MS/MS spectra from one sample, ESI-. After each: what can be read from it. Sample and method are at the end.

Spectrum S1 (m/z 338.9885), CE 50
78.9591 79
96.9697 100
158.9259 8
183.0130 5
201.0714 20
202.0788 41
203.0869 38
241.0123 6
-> Tentative composition C6H13O12P2-. Retention time: 5.3 min.
Candidates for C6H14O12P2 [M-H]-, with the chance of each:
  1,6-di-O-phosphono-fructose, O=C(COP(=O)(O)O)C(O)C(O)C(O)COP(=O)(O)O, p=45%
  none of these, p=55%
Annotated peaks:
  m/z 78.9591 O3P-
  m/z 96.9697 H2O4P-
  m/z 241.0123 C6H10O8P- loss of H3PO4

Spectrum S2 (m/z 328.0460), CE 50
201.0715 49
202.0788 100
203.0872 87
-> Candidate ion formulas, none certain: C16H15BrN3-, score 0.27. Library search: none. Retention time: 5.5 min.

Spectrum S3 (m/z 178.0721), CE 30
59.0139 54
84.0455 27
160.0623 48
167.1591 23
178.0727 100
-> C6H12NO5-; most likely C6H13NO5 as [M-H]-. No structure assigned. Retention time: 5.3 min.
Candidates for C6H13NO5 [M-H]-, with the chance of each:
  6-iminohexane-1,2,3,4,5-pentol, N=CC(O)C(O)C(O)C(O)CO, p=14%
  Kanosamine, NC(C(O)C=O)C(O)C(O)CO, p=6%
  2-amino-3,4,5,6-tetrahydroxyhexanal, NC(C=O)C(O)C(O)C(O)CO, p=4%
  none of these, p=76%
Annotated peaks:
  m/z 59.0139 C2H3O2-
  m/z 84.0455 C4H6NO- loss of C2H6O4
  m/z 160.0623 C6H10NO4- loss of H2O
  m/z 178.0727 C6H12NO5- precursor

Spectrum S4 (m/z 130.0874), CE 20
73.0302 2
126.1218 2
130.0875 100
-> C6H12NO2-; most likely C6H13NO2 as [M-H]-. No structure assigned. A better scan would help confirm this. Retention time: 5.4 min.
Annotated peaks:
  m/z 73.0302 C3H5O2- loss of C3H7N
  m/z 130.0875 C6H12NO2- precursor

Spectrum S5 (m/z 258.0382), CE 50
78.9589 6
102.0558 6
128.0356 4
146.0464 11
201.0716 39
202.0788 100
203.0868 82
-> Tentative composition C6H13NO8P-. A better scan would help confirm this. Some main peaks are unassigned, so the spectrum may be mixed. Retention time: 5.3 min.

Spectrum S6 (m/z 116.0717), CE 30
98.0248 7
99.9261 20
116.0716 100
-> C5H10NO2-; most likely C5H11NO2 as [M-H]-. No structure assigned. Retention time: 5.3 min.

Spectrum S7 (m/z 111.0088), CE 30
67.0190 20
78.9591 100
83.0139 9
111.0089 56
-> C5H3O3-; most likely C5H4O3 as [M-H]-. No structure assigned. Some main peaks are unassigned, so the spectrum may be mixed. Retention time: 5.4 min.

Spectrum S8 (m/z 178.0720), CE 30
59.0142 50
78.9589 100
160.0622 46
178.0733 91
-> Ion formula C6H12NO5-; adduct and structure open. Retention time: 5.4 min.

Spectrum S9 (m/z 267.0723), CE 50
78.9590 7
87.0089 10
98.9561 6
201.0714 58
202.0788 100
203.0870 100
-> Ion formula C9H15O9-; adduct and structure open. A better scan would help confirm this. Some main peaks are unassigned, so the spectrum may be mixed. Retention time: 5.4 min.

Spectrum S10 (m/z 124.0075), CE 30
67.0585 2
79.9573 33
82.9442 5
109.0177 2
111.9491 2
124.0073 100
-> C2H6NO3S-; most likely C2H7NO3S as [M-H]-. No structure assigned. Retention time: 5.4 min.
Candidates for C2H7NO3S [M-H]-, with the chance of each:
  Taurine, NCCS(=O)(=O)O, p=21%
  none of these, p=79%

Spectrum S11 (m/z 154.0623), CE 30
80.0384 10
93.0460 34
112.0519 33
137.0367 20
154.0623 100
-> Likely histidine, NC(Cc1c[nH]cn1)C(=O)O (C6H9N3O2, [M-H]-). Class: Carboxylic acids and derivatives. Retention time: 5.3 min.
Candidates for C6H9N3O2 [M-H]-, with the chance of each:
  histidine, NC(Cc1c[nH]cn1)C(=O)O, p=73%
  NC(Cc1cn2n1C2)C(=O)O, p=14%
  3-Imidazolyl-alanine, NC(Cc1ncc[nH]1)C(=O)O, p=4%
  2-amino-3-(4H-pyrazol-3-yl)propanoic acid, NC(CC1=NN=CC1)C(=O)O, p=3%
  none of these, p=6%
Annotated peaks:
  m/z 80.0384 C4H4N2-•
  m/z 93.0460 C5H5N2- loss of CH3NO2
  m/z 112.0519 C4H6N3O- loss of C2H2O
  m/z 137.0367 C6H5N2O2- loss of NH3
  m/z 154.0623 C6H8N3O2- precursor

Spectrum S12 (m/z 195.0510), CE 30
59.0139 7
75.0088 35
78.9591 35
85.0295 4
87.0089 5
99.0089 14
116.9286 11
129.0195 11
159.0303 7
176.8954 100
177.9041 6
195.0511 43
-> Ion formula C6H11O7-; adduct and structure open. A better scan would help confirm this. The spectrum may be mixed. Retention time: 5.4 min.

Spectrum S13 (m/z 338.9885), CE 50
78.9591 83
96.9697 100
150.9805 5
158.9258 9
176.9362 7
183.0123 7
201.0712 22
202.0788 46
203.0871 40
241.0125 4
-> Tentative composition C6H13O12P2-. Retention time: 5.5 min.
Candidates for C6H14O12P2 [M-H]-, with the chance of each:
  1,6-di-O-phosphono-fructose, O=C(COP(=O)(O)O)C(O)C(O)C(O)COP(=O)(O)O, p=45%
  none of these, p=55%
Annotated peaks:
  m/z 78.9591 O3P-
  m/z 96.9697 H2O4P-
  m/z 150.9805 C3H4O5P-
  m/z 241.0125 C6H10O8P- loss of H3PO4

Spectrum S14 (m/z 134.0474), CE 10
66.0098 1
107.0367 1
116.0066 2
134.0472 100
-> Ion formula C5H4N5-; adduct and structure open. Retention time: 5.2 min.

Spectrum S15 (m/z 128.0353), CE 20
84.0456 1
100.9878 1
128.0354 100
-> Ion formula C5H6NO3-; adduct and structure open. A better scan would help confirm this. Retention time: 5.4 min.

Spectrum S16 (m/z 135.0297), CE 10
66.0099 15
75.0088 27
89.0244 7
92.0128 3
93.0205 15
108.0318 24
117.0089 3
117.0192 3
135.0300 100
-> Ion formula C4H7O5-; adduct and structure open. The spectrum may be mixed. Retention time: 5.4 min.

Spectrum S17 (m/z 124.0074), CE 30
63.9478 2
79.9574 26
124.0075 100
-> C2H6NO3S-; most likely C2H7NO3S as [M-H]-. No structure assigned. A better scan would help confirm this. Retention time: 5.5 min.
Candidates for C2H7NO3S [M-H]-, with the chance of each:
  Taurine, NCCS(=O)(=O)O, p=26%
  methyl methylsulfamate, CNS(=O)(=O)OC, p=3%
  none of these, p=71%

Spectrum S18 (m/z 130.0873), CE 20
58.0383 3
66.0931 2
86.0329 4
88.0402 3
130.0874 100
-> C6H12NO2-; most likely C6H13NO2 as [M-H]-. No structure assigned. Retention time: 5.3 min.

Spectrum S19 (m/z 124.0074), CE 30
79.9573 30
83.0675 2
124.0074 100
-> [M-H]- of C2H7NO3S; best candidate, uncertain: Taurine, NCCS(=O)(=O)O. A better scan would help confirm this. Retention time: 5.3 min.
Candidates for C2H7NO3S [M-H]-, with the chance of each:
  Taurine, NCCS(=O)(=O)O, p=56%
  dimethylsulfamic acid, CN(C)S(=O)(=O)O, p=3%
  NCC=S(=O)(O)O, p=3%
  none of these, p=38%

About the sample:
Acquired on: Thermo Orbitrap Exploris 120
Run type: pooled QC
Sample: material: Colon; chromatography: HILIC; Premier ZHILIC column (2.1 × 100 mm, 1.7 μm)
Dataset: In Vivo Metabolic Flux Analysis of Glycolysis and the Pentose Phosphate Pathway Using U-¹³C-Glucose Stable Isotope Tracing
